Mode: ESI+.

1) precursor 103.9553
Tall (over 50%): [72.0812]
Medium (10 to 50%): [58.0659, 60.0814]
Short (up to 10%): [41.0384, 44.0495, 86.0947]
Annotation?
Not annotated. Retention 67.4 min.

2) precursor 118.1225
Tall (over 50%): [58.0654 [C3H8N+ loss of C3H8O], 59.0732]
Medium (10 to 50%): [44.0501 [C2H6N+ loss of C4H10O], 72.0813 [C4H10N+ loss of C2H6O], 86.0969 [C5H12N+ loss of CH4O]]
Short (up to 10%): [43.0422, 45.0345, 46.0663, 70.0650, 74.0596, 74.0971 [C4H12N+ loss of C2H4O], 100.1124 [C6H14N+ loss of H2O], 101.1190, 118.1219 [C6H16NO+ (precursor)]]
What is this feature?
[M+H]+ of C6H15NO, probably N,N-Diethylethanolamine, CCN(CC)CCO. Class: Organonitrogen compounds. Retention 66.2 min.
Possible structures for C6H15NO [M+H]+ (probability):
  N,N-Diethylethanolamine, CCN(CC)CCO, p=79%
  something else, p=21%

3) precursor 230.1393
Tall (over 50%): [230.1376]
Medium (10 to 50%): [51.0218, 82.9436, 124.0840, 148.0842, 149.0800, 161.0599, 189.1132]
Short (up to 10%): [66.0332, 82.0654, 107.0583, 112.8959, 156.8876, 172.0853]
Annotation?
Fragments with one fitting formula: 82.0654 C5H8N+, 66.0332 C4H4N+. Retention 67.0 min.

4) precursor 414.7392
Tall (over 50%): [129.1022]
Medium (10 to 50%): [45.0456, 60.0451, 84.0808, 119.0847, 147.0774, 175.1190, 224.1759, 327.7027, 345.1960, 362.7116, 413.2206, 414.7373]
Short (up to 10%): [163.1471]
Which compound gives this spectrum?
Fragments with one fitting formula: 163.1471 C12H19+, 119.0847 C9H11+, 84.0808 C5H10N+, 60.0451 C2H6NO+. Retention 67.7 min.

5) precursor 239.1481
Tall (over 50%): [45.0341 [C2H5O+ loss of C8H18O5]]
Medium (10 to 50%): [89.0584, 181.0797]
Short (up to 10%): [99.0418, 119.0832, 180.1019]
Identity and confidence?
[M+H]+ of C10H22O6; best candidate, uncertain: pentaethylene glycol, OCCOCCOCCOCCOCCO. Retention 66.1 min.
Possible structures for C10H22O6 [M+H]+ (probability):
  pentaethylene glycol, OCCOCCOCCOCCOCCO, p=69%
  something else, p=31%

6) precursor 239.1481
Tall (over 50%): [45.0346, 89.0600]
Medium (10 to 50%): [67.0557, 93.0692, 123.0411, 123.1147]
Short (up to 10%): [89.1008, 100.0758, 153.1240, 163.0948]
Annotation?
The ion is C10H23O6+. A better scan would help confirm this. Retention 67.7 min.

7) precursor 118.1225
Tall (over 50%): [58.0654 [C3H8N+ loss of C3H8O], 59.0734]
Medium (10 to 50%): [44.0503 [C2H6N+ loss of C4H10O], 72.0817 [C4H10N+ loss of C2H6O], 86.0965 [C5H12N+ loss of CH4O], 100.1118 [C6H14N+ loss of H2O], 118.1224 [C6H16NO+ (precursor)]]
Short (up to 10%): [45.0333 [C2H5O+ loss of C4H11N], 70.0659, 74.0969, 76.0749]
Which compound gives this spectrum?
[M+H]+ of C6H15NO, probably N,N-Diethylethanolamine, CCN(CC)CCO. Class: Organonitrogen compounds. Retention 66.7 min.
Possible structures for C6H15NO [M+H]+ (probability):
  N,N-Diethylethanolamine, CCN(CC)CCO, p=80%
  something else, p=20%

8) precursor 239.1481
Tall (over 50%): [45.0337 [C2H5O+ loss of C8H18O5]]
Medium (10 to 50%): [59.0493 [C3H7O+ loss of C7H16O5], 83.0876, 84.9572, 89.0604 [C4H9O2+ loss of C6H14O4], 163.0661]
Short (up to 10%): [45.0620, 133.0855]
Best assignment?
[M+H]+ of C10H22O6; best candidate, uncertain: pentaethylene glycol, OCCOCCOCCOCCOCCO. Class: Organooxygen compounds. Retention 66.6 min.
Possible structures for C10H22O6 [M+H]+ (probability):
  pentaethylene glycol, OCCOCCOCCOCCOCCO, p=59%
  something else, p=41%

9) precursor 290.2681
Tall (over 50%): [88.0757 [C4H10NO+], 242.2467 [C15H32NO+ loss of CH4O2], 290.2696 [C16H36NO3+ (precursor)]]
Medium (10 to 50%): [44.0495 [C2H6N+], 45.0327 [C2H5O+], 58.0652 [C3H8N+], 71.0850 [C5H11+], 118.0866 [C5H12NO2+ loss of C11H24O], 127.0854, 210.2199 [C14H28N+ loss of C2H8O3], 272.2446]
Short (up to 10%): [122.0797, 172.9481, 228.2299]
Identity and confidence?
Tentatively N,N-bis(2-hydroxyethyl)dodecan-1-amine oxide, CCCCCCCCCCCC[N+]([O-])(CCO)CCO or a related isomer (C16H35NO3, [M+H]+). Class: Organonitrogen compounds. Retention 66.6 min.
Possible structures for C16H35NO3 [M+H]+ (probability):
  N,N-bis(2-hydroxyethyl)dodecan-1-amine oxide, CCCCCCCCCCCC[N+]([O-])(CCO)CCO, p=65%
  something else, p=35%

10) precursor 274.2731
Tall (over 50%): [274.2746 [C16H36NO2+ (precursor)]]
Medium (10 to 50%): [44.0502 [C2H6N+], 88.0751 [C4H10NO+ loss of C12H26O], 106.0859 [C4H12NO2+ loss of C12H24]]
Short (up to 10%): [45.0341 [C2H5O+], 57.0691 [C4H9+], 60.0450 [C2H6NO+], 70.0650 [C4H8N+], 149.0983, 150.1049, 155.0813, 164.1130, 164.8698, 256.2668]
Identity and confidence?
[M+H]+ of C16H35NO2; probably Lauryldiethanolamine, CCCCCCCCCCCCN(CCO)CCO or a near isomer. Class: Organonitrogen compounds. Retention 66.4 min.
Possible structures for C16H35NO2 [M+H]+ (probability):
  Lauryldiethanolamine, CCCCCCCCCCCCN(CCO)CCO, p=87%
  something else, p=13%

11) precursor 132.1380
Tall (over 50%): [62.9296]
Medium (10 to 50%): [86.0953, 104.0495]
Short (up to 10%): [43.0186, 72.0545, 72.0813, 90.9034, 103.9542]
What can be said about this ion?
Ion C7H18NO+, likely [M+H]+ of C7H17NO; structure open. Some main peaks are unassigned, so the spectrum may be mixed. Retention 67.5 min.

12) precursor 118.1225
Tall (over 50%): [58.0655 [C3H8N+ loss of C3H8O], 59.0734]
Medium (10 to 50%): [44.0502 [C2H6N+ loss of C4H10O], 72.0812 [C4H10N+ loss of C2H6O], 86.0966 [C5H12N+ loss of CH4O], 100.1117 [C6H14N+ loss of H2O]]
Short (up to 10%): [45.0347, 46.0657, 56.0486, 57.9849, 74.0604, 74.0972 [C4H12N+ loss of C2H4O], 118.1223 [C6H16NO+ (precursor)]]
Identity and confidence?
[M+H]+ of C6H15NO, probably N,N-Diethylethanolamine, CCN(CC)CCO. Class: Organonitrogen compounds. Retention 67.3 min.
Possible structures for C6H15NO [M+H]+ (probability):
  N,N-Diethylethanolamine, CCN(CC)CCO, p=80%
  something else, p=20%

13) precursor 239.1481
Tall (over 50%): [45.0343 [C2H5O+ loss of C8H18O5]]
Medium (10 to 50%): [89.0577, 133.0851 [C6H13O3+ loss of C4H10O3], 210.8636]
Short (up to 10%): [45.0616, 56.0489, 159.9970]
Identity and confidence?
Ion C10H23O6+, likely [M+H]+ of C10H22O6; structure open. A better scan would help confirm this. Retention 67.2 min.
Possible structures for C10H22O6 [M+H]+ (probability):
  pentaethylene glycol, OCCOCCOCCOCCOCCO, p=27%
  something else, p=73%

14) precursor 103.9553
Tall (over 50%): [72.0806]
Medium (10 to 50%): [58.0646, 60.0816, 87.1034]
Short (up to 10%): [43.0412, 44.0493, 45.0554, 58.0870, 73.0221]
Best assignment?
Unassigned. Retention 66.3 min.

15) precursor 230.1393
Tall (over 50%): [230.1383 [C12H16N5+ (precursor)]]
Medium (10 to 50%): [44.0504 [C2H6N+ loss of C10H10N4], 66.0341 [C4H4N+ loss of C8H12N4], 84.9600, 107.0585, 124.0868 [C6H10N3+ loss of C6H6N2], 212.2382]
Short (up to 10%): [42.0345 [C2H4N+ loss of C10H12N4], 71.0830, 98.0952, 130.0843, 148.0869 [C8H10N3+ loss of C4H6N2], 156.8892, 189.1100]
Annotation?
The ion is C12H16N5+. Class: Diazines. A better scan would help confirm this. Retention 66.4 min.

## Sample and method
Species: Homo sapiens
Instrument: 6545 Q-TOF LC/MS
Study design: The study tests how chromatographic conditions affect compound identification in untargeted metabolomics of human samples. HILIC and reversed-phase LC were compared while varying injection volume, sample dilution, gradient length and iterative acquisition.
This injection: dose: 2 uL injection
Project: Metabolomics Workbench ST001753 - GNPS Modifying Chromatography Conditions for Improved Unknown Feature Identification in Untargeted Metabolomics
Tags: GNPS
